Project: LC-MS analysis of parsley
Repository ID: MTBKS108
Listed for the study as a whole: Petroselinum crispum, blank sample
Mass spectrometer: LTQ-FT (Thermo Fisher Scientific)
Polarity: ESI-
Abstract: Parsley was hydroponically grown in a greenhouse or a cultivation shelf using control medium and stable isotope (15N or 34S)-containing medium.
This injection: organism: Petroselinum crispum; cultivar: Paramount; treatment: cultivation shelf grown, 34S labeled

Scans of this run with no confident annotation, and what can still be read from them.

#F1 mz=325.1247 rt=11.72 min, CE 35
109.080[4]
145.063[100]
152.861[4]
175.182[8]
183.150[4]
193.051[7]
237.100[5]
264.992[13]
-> Formula candidates: C11H21N2O9- (36% of fragment height). Mass differences fit C6H12O6 to 145.063.

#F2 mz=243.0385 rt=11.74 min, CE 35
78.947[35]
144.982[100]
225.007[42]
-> Reads as inorganic or metal-containing ion. Confidence 0.65.

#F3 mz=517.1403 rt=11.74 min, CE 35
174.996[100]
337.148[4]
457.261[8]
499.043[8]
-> Formula candidates: C22H31O10P2- (59% of fragment height). The first would be C22H32O10P2 as [M-H]-. The spectrum may be mixed.
